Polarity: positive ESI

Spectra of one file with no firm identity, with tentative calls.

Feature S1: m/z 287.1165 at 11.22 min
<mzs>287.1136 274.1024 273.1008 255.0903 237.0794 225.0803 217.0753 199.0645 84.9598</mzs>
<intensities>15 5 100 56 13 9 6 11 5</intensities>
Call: Reads as metal adduct ion. Estimated probability 0.69.

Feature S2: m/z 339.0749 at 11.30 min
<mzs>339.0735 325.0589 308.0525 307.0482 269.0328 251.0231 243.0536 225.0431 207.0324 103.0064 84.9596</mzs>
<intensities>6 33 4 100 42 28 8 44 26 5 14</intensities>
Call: Reads as metal adduct ion. Estimated probability 0.63.

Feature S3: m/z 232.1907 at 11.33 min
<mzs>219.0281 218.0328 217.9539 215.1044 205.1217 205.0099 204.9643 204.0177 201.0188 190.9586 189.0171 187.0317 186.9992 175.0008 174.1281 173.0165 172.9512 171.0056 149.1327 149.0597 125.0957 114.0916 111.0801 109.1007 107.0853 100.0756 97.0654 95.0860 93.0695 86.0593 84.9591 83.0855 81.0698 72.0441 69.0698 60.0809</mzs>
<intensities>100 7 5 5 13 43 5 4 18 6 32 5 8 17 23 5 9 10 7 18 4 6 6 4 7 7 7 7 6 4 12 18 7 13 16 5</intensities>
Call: Tentative composition C12H26NO3+. The call may need more than this one scan. Much of the strong signal is not assigned to this ion.

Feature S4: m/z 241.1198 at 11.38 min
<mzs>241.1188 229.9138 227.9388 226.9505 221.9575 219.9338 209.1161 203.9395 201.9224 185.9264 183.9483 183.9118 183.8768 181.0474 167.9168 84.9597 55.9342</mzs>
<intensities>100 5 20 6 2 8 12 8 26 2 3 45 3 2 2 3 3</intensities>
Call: Reads as inorganic or metal-containing ion. Estimated probability 0.80.

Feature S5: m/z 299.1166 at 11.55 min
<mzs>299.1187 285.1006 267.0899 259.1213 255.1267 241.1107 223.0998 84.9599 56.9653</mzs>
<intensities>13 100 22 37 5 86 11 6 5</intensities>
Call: Reads as metal adduct ion. Estimated probability 0.56.

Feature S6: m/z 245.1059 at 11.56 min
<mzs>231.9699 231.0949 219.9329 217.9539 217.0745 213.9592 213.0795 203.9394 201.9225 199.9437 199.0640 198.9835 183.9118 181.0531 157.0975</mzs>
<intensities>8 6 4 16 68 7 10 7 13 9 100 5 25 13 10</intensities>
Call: Precursor loses C2H4 to 217.0745, C2H6O to 199.0640. By mass alone: 157.0975 C7H13N2O2+.

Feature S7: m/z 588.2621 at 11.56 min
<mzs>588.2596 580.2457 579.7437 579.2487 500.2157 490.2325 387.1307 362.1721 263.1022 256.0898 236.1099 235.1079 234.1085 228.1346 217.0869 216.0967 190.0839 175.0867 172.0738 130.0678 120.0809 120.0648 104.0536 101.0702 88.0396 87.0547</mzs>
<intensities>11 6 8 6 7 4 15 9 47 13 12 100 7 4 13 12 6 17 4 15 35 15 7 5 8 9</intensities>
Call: By mass alone: 120.0809 C8H10N+, 88.0396 C3H6NO2+, 87.0547 C3H7N2O+. Often a marker: 120.0809 (phenylalanine immonium); isomers are possible.

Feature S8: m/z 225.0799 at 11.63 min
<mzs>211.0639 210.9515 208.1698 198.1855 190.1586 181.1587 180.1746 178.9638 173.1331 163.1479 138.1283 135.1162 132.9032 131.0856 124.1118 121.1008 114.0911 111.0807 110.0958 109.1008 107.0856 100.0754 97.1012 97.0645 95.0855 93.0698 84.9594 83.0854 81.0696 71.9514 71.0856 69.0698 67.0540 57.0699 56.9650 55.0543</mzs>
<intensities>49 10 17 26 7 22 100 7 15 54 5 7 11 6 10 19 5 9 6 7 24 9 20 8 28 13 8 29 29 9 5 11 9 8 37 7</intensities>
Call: By mass alone: 95.0855 C7H11+, 83.0854 C6H11+, 81.0696 C6H9+.

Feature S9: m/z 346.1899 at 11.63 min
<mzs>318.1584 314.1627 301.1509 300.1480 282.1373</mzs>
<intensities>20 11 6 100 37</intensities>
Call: Precursor loses C2H4 to 318.1584, CH4O to 314.1627, C2H6O to 300.1480.

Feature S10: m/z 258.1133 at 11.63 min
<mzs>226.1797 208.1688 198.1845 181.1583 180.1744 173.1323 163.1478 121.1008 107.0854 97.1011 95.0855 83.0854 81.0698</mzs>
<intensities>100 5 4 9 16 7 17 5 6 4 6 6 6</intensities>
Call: By mass alone: 95.0855 C7H11+, 83.0854 C6H11+, 81.0698 C6H9+.

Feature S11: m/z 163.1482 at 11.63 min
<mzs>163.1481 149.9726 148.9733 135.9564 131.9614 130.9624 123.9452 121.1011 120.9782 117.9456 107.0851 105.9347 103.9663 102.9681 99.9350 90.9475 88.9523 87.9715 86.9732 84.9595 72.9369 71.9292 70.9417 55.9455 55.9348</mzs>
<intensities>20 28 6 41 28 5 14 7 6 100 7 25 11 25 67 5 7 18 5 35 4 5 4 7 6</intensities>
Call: Reads as inorganic or metal-containing ion. Estimated probability 0.80.

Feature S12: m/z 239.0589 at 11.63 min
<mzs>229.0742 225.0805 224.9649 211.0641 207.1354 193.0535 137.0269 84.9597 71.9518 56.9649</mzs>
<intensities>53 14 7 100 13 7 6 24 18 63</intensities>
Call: Reads as calcium adduct ion (CaC10H15O4+). Estimated probability 0.62.

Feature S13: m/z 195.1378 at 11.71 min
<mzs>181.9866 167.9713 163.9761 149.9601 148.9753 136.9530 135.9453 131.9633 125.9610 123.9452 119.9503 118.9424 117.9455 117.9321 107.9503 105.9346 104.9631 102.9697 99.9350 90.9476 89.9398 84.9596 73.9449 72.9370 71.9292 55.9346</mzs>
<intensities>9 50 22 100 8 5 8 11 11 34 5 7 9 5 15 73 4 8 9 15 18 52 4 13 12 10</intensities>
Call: Composition C12H19O2+; not identified further. May be an in-source fragment. Much of the strong signal is not assigned to this ion.

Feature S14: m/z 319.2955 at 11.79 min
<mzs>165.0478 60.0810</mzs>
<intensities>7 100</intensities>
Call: Ranked ion formulas (unconfirmed): C17H39N2O3+ (49% of fragment height). By mass alone: 60.0810 C3H10N+.

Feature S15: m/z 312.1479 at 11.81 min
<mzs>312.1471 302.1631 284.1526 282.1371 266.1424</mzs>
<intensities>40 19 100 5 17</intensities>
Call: Reads as calcium adduct ion (CaC14H26NO4+). Estimated probability 0.62.

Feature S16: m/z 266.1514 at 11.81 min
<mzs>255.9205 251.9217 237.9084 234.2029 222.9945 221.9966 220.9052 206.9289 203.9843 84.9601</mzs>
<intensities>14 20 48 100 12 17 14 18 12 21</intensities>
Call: Composition C13H25KNO2+; not identified further. This ion alone may not settle the call.
